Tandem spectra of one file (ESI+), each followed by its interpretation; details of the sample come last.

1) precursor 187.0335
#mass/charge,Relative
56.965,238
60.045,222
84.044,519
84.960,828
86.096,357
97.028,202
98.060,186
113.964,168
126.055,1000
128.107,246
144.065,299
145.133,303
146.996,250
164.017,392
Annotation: Fragments with one fitting formula: 84.044 C4H6NO+, 60.045 C2H6NO+. Often a marker: 84.044 (glutamate or glutamine fragment); isomers are possible. RT 1.5 min.

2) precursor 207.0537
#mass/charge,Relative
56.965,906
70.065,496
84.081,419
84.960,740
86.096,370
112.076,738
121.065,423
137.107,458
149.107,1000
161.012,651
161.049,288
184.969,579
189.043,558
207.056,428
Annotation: Reads as calcium adduct ion (CaC6H15O5+). RT 1.5 min.

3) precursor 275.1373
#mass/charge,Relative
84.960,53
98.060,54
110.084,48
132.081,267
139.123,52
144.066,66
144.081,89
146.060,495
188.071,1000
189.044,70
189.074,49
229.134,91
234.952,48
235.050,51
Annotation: Tentatively 3-(1H-indol-3-yl)-2-(2-methylpropanamido)propanoic acid, CC(C)C(=O)NC(Cc1c[nH]c2ccccc12)C(=O)O or a related isomer (C15H18N2O3, [M+H]+). RT 1.5 min.

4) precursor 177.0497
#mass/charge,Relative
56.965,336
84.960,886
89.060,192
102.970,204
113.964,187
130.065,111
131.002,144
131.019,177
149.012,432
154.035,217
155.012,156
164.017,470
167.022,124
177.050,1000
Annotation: Fragments with one fitting formula: 130.065 C9H8N+. RT 1.5 min.

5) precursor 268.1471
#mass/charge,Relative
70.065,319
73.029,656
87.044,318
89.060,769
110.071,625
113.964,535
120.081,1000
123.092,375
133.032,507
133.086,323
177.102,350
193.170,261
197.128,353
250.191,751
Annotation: Fragments with one fitting formula: 123.092 C7H11N2+, 120.081 C8H10N+, 110.071 C5H8N3+, 70.065 C4H8N+. Often a marker: 120.081 (phenylalanine immonium), 110.071 (histidine immonium), 70.065 (proline immonium); isomers are possible. RT 1.5 min.

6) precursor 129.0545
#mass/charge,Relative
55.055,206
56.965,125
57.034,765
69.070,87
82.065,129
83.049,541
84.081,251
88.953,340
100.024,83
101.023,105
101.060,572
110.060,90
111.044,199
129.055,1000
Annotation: Losses from the precursor: H2O to 111.044, CO to 101.060, CH2O2 to 83.049, C2H2O3 to 55.055. Fragments with one fitting formula: 111.044 C6H7O2+, 101.060 C5H9O2+, 101.023 C4H5O3+, 83.049 C5H7O+, 69.070 C5H9+, 57.034 C3H5O+, 55.055 C4H7+. RT 1.5 min.

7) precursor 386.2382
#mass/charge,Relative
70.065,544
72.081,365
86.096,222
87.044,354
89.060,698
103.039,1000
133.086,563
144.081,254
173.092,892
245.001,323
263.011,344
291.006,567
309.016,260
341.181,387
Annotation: Losses from the precursor: C2H7N to 341.181. Best ion formula, uncertain: C16H36NO9+. RT 1.5 min.

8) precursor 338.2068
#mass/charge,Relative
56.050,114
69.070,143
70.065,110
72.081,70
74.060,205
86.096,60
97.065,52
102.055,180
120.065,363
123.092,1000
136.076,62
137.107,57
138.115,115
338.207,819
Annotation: Fragments with one fitting formula: 123.092 C7H11N2+, 120.065 C4H10NO3+, 102.055 C4H8NO2+, 74.060 C3H8NO+, 72.081 C4H10N+, 70.065 C4H8N+, 69.070 C5H9+, 56.050 C3H6N+. Ranked ion formulas (unconfirmed): C17H28N3O4+ 0.66. The first would be C17H27N3O4 as [M+H]+. RT 1.5 min.

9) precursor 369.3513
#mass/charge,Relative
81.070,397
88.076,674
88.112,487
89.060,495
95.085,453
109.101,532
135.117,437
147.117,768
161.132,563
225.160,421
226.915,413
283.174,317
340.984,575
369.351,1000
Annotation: Fragments with one fitting formula: 161.132 C12H17+, 147.117 C11H15+, 135.117 C10H15+, 109.101 C8H13+, 95.085 C7H11+, 89.060 C4H9O2+, 88.112 C5H14N+, 88.076 C4H10NO+. Often a marker: 89.060 (polyethylene glycol unit); isomers are possible. RT 1.5 min.

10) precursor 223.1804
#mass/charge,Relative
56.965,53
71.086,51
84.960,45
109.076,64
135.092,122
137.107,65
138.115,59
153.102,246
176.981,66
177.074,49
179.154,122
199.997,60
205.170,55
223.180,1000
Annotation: Losses from the precursor: H2O to 205.170. Ion C13H23N2O+, likely [M+H]+ of C13H22N2O; structure open. RT 1.5 min.

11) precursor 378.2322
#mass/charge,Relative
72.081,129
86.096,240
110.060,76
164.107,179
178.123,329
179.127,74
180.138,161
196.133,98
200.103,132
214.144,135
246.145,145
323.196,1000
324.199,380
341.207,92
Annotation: Fragments with one fitting formula: 164.107 C10H14NO+, 110.060 C6H8NO+, 86.096 C5H12N+, 72.081 C4H10N+. Often a marker: 86.096 (leucine or isoleucine immonium); isomers are possible. RT 1.5 min.

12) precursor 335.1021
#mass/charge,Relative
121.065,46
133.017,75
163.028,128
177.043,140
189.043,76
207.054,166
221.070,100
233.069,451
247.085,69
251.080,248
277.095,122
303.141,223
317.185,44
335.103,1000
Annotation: Likely metal adduct ion. RT 1.5 min.

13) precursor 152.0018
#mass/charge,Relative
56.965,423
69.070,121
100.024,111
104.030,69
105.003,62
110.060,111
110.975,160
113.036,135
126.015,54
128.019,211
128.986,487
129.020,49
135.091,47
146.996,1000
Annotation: Likely metal adduct ion. RT 1.6 min.

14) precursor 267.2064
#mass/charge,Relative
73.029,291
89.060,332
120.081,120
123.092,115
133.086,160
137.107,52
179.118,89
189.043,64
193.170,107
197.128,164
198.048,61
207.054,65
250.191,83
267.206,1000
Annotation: Best ion formula, uncertain: C15H27N2O2+. RT 1.6 min.

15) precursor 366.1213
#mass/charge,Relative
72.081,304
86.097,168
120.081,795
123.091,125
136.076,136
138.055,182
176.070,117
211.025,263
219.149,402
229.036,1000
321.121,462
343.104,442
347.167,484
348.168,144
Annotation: Fragments with one fitting formula: 136.076 C8H10NO+, 123.091 C7H11N2+, 120.081 C8H10N+, 86.097 C5H12N+, 72.081 C4H10N+. Often a marker: 120.081 (phenylalanine immonium), 86.097 (leucine or isoleucine immonium); isomers are possible. RT 1.6 min.

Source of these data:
Species: Homo sapiens
Instrument: Q Exactive
Study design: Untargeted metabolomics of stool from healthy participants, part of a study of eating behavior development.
Method: C18 RP-UHPLC, Q Exactive, positive mode
Clinical group: healthy
Extract: ethanol-water (9:1)
Material: stool
Title: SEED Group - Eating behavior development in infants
